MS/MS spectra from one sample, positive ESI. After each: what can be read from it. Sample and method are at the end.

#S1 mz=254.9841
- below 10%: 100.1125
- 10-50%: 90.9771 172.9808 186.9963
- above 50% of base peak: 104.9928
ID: Likely salt cluster ion: C5H7O6Na4+. Elutes at 33.7 min.

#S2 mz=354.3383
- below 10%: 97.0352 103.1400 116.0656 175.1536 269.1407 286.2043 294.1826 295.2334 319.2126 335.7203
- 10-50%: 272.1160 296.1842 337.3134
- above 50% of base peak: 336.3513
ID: Best ion formula, uncertain: C22H44NO2+. Much of the strong signal is not assigned to this ion. Elutes at 33.7 min.

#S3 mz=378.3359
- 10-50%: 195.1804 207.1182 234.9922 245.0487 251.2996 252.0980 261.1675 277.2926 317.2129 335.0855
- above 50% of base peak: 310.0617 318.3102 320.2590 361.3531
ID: Best ion formula, uncertain: C22H45NNaO2+. This ion alone may not settle the call. Much of the strong signal is not assigned to this ion. Elutes at 33.7 min.

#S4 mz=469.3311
- below 10%: 327.2009 343.0701 353.0211 384.1766 409.2943 411.3228 451.2823 452.2657
- 10-50%: 387.1427
- above 50% of base peak: 329.2102 [C19H30NaO3+]
ID: Best ion formula, uncertain: C28H46NaO4+. A better scan would help confirm this. Elutes at 33.7 min.

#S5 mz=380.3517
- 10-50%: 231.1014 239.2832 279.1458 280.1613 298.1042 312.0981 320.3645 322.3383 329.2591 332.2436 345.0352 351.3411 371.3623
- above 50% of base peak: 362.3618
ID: Composition C22H47NNaO2+; not identified further. This ion alone may not settle the call. Much of the strong signal is not assigned to this ion. Elutes at 33.8 min.

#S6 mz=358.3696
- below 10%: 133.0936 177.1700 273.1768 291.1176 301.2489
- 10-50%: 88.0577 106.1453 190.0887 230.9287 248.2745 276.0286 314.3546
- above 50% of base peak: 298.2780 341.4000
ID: Best ion formula, uncertain: C22H48NO2+. Elutes at 33.9 min.

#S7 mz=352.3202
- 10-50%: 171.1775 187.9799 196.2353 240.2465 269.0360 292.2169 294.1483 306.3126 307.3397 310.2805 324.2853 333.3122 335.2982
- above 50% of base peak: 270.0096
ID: Best ion formula, uncertain: C20H43NNaO2+. This ion alone may not settle the call. Much of the strong signal is not assigned to this ion. Elutes at 33.8 min.

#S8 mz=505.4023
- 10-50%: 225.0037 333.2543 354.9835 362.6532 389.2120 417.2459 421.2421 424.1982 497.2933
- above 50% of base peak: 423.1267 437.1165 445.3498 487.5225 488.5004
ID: Best ion formula, uncertain: C30H53N2O4+. A better scan would help confirm this. Much of the strong signal is not assigned to this ion. Elutes at 33.7 min.

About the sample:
Source: Homo sapiens
MS platform: LTQ Orbitrap Velos
Material: cells
Time: 48 h
Treatment: viral protein NSP7 plasmid
Strain: HEK293T
Dataset: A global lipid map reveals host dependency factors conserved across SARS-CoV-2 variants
